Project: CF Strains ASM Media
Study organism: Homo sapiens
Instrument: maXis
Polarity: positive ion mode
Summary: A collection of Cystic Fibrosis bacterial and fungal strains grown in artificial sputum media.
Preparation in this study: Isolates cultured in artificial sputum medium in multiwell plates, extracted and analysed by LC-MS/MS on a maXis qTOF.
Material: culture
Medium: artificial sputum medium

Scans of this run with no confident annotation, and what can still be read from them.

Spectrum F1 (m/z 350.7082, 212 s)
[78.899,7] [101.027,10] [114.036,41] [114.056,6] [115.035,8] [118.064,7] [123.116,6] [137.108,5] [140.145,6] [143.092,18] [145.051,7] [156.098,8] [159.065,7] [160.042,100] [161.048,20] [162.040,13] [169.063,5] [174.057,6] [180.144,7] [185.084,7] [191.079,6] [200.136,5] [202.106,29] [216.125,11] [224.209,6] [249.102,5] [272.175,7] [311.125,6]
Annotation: Fragments with one fitting formula: 143.092 C5H11N4O+, 140.145 C9H18N+, 137.108 C8H13N2+, 114.056 C5H8NO2+.

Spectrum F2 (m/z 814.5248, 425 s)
[89.059,7](C4H9O2+) [135.114,7] [137.131,8](C10H17+) [146.979,7] [184.073,39](C5H15NO4P+) [197.083,8] [199.072,21](C6H16O5P+) [200.103,7] [207.997,8] [225.115,9] [239.244,9] [243.096,7] [265.266,7] [299.161,23](C12H28O6P+) [321.088,8] [321.153,6] [375.289,6](C24H39O3+) [399.250,90] [400.254,9] [402.275,6](C21H41NO4P+) [421.138,7] [421.232,100] [422.235,9] [473.112,6] [554.352,6] [572.142,7] [632.391,6] [799.924,7]
Annotation: Tentatively Tri(butoxyethyl)phosphate, CCCCOCCOP(=O)(OCCOCCCC)OCCOCCCC or a related isomer (C18H39O7P, [2M+NH4]+). This ion alone may not settle the call. Estimated probability 0.58.

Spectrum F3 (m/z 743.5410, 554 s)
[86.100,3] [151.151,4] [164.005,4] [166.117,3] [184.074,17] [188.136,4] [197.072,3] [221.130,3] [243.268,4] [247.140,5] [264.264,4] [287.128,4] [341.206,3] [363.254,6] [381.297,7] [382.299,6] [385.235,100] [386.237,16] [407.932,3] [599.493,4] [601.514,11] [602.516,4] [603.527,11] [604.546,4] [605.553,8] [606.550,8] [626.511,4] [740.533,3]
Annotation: Tentative composition C41H77NO8P+. What was isolated is the M+1 isotope of that ion. Estimated probability 0.51.

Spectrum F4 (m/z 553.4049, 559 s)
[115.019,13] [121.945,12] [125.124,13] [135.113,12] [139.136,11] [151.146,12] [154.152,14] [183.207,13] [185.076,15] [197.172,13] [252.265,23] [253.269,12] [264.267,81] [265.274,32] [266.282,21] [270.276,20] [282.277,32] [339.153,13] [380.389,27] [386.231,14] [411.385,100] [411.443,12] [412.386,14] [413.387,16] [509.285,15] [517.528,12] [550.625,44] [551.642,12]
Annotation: Tentative composition C28H59NO7P+. What was isolated is the M+1 isotope of that ion.

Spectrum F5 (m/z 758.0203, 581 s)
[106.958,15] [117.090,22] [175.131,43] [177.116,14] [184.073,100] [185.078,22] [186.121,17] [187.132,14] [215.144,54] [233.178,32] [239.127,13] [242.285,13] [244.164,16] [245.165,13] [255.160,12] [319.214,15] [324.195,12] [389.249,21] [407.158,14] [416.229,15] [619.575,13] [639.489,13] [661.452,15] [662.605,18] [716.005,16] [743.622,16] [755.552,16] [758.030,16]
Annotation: Unknown.

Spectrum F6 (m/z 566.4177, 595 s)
[113.130,11] [165.015,11] [177.121,11] [252.171,10](C11H27NO3P+) [280.236,12] [281.291,22] [282.280,81](C18H36NO+) [283.256,17] [283.288,26] [284.294,14](C18H38NO+) [286.191,13] [295.151,12] [299.303,15] [300.308,11] [302.213,13](C19H28NO2+) [310.310,100](C20H40NO+) [311.306,20] [327.336,30] [370.372,19] [425.402,29](C27H53O3+) [425.445,16] [426.406,24] [427.407,12] [429.320,11] [493.176,12] [550.377,11] [550.545,12] [563.583,11]
Annotation: Tentative composition C29H61NO7P+. Estimated probability 0.57.
